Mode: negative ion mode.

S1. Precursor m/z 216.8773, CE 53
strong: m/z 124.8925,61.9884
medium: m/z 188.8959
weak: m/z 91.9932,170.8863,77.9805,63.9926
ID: Likely inorganic or metal-containing ion. Retention 19.7 min.

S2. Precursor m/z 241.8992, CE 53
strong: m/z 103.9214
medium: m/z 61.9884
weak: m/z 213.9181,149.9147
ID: Likely inorganic or metal-containing ion. Retention 19.8 min.

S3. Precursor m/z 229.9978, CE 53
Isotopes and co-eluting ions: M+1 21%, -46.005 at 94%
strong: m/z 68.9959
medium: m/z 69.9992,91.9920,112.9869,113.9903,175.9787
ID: Ion formula probably C4H3F6O4-. What was isolated is the M+1 isotope of that ion. Retention 19.8 min.

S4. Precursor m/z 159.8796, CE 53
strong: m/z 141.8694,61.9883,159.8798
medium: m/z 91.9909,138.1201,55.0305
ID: Neutral losses: H2O to 141.8694. Retention 19.8 min.

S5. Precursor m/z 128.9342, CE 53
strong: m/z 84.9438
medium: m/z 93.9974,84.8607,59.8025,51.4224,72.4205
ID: Likely inorganic or metal-containing ion. A better scan would help confirm this. The spectrum may be mixed. Retention 19.8 min.

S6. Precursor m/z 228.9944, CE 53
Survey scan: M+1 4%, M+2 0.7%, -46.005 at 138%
strong: m/z 68.9958 [CF3-]
medium: m/z 112.9871
weak: m/z 182.9897 [C3HF6O2- (loss of CH2O2)]
ID: Ion formula probably C4H3F6O4-. Retention 19.9 min.

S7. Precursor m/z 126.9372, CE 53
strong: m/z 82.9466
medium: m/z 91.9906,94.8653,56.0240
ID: Likely inorganic or metal-containing ion. A better scan would help confirm this. Retention 19.9 min.

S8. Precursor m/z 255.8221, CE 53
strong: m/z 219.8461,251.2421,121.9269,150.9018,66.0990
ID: Likely inorganic or metal-containing ion. Retention 19.9 min.

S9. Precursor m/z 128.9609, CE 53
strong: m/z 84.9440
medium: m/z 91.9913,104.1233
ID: Likely inorganic or metal-containing ion. A better scan would help confirm this. The spectrum may be mixed. Retention 19.9 min.

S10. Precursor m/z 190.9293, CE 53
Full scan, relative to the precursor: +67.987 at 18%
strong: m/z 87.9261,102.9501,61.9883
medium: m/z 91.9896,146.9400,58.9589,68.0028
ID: Likely inorganic or metal-containing ion. Retention 19.9 min.

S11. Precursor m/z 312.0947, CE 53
strong: m/z 134.0485 [C7H6N2O-•]
medium: m/z 264.2157,128.8944,107.0375 [C6H5NO-•],55.0079
ID: Ion formula probably C11H14N5O6-. Retention 19.9 min.
Chance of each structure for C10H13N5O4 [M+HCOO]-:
  Adenosine, Nc1ncnc2c1ncn2C1OC(CO)C(O)C1O: 30%
  none of these: 70%

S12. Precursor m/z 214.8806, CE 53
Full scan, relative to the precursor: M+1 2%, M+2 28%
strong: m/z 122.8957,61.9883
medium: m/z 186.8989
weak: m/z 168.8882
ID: Likely inorganic or metal-containing ion. Retention 20.0 min.

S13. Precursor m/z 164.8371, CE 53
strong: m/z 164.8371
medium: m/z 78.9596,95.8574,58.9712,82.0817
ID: Likely inorganic or metal-containing ion. Retention 20.0 min.

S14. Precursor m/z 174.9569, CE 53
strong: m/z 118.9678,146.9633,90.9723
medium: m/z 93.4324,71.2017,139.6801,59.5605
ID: Probably not a sample metabolite as such: calcium adduct ion, CaC3H3O6-. Retention 20.1 min.

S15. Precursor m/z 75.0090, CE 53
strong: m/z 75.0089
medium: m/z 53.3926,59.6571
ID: The ion is C2H3O3-. Possibly formed in the source. Retention 20.1 min.

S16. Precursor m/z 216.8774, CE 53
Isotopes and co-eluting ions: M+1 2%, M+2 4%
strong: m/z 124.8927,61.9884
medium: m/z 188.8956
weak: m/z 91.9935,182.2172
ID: Likely inorganic or metal-containing ion. Retention 20.1 min.

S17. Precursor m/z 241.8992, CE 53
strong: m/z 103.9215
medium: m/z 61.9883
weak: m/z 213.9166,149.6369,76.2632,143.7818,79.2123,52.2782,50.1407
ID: Likely inorganic or metal-containing ion. Retention 20.2 min.

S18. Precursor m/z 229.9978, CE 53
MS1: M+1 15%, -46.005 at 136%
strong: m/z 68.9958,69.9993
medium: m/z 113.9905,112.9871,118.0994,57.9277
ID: Ion formula probably C4H3F6O4-. What was isolated is the M+1 isotope of that ion. Retention 20.2 min.

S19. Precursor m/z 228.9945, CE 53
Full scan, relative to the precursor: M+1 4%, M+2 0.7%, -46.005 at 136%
strong: m/z 68.9958 [CF3-]
medium: m/z 112.9871
weak: m/z 182.9896 [C3HF6O2- (loss of CH2O2)]
ID: Ion formula probably C4H3F6O4-. Retention 20.3 min.

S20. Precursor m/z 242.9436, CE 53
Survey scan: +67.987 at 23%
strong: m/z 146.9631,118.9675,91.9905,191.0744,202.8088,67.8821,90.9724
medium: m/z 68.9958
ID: Likely inorganic or metal-containing ion. Retention 20.3 min.

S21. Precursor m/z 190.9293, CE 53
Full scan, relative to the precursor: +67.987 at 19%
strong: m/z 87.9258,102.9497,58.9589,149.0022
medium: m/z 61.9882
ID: Likely inorganic or metal-containing ion. Retention 20.3 min.

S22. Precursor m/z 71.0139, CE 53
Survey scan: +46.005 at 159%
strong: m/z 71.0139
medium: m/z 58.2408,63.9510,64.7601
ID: The ion is C3H3O2-. A better scan would help confirm this. Retention 20.3 min.

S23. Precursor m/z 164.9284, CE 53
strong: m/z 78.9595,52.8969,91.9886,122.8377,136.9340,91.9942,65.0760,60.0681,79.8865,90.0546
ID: Likely inorganic or metal-containing ion. A better scan would help confirm this. The spectrum may be mixed. Retention 20.3 min.

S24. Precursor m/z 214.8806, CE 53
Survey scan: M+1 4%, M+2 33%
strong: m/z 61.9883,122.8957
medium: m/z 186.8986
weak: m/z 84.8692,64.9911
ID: Likely inorganic or metal-containing ion. Retention 20.4 min.

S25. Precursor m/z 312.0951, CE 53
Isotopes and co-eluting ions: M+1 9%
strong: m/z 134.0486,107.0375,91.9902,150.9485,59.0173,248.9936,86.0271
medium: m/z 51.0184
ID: [M+HCOO]- of C10H13N5O4; a weak lead is Adenosine, Nc1ncnc2c1ncn2C1OC(CO)C(O)C1O or something close to it. Some main peaks are unassigned, so the spectrum may be mixed. Retention 20.4 min.

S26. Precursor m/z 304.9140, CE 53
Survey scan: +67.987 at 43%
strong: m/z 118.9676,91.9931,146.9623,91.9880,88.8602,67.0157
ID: Likely inorganic or metal-containing ion. Retention 20.4 min.

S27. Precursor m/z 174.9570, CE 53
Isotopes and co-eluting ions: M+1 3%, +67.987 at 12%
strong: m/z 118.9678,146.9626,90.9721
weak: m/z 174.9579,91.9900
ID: Probably not a sample metabolite as such: calcium adduct ion, CaC3H3O6-. Retention 20.5 min.

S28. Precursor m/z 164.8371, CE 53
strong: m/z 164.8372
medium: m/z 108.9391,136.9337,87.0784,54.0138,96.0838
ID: Likely inorganic or metal-containing ion. A better scan would help confirm this. Retention 20.5 min.

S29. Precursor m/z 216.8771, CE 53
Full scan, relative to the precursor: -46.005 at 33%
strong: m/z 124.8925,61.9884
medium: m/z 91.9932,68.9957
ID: Likely inorganic or metal-containing ion. Retention 20.5 min.

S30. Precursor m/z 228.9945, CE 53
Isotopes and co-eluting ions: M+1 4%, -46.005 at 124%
strong: m/z 68.9959 [CF3-]
medium: m/z 112.9871
weak: m/z 182.9895 [C3HF6O2- (loss of CH2O2)]
ID: Ion formula probably C4H3F6O4-. Retention 20.6 min.

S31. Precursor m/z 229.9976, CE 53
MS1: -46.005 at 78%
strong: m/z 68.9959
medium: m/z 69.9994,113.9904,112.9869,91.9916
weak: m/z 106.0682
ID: Ion formula probably C4H3F6O4-. What was isolated is the M+1 isotope of that ion. Retention 20.6 min.

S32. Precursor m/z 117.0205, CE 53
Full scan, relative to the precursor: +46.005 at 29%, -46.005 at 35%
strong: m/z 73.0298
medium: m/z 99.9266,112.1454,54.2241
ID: Ion formula probably C5HN4-. Another ion of the same compound would help confirm this. Retention 20.6 min.

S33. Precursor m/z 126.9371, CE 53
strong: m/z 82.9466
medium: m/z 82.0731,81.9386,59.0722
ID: Likely inorganic or metal-containing ion. Retention 20.7 min.

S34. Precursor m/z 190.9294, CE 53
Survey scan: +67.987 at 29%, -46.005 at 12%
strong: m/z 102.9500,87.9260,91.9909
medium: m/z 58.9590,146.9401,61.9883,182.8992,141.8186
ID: Likely inorganic or metal-containing ion. Retention 20.7 min.

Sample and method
Mass spectrometer: Thermo Q Exactive Orbitrap
Run details: run type: pooled QC; treatment group: Quality Control; material: Duodenum; sample source: Quality Control; chromatography: HILIC; Merck SeQuant ZIC-HILIC (150 x 2.1 mm, 5 µm)
Project: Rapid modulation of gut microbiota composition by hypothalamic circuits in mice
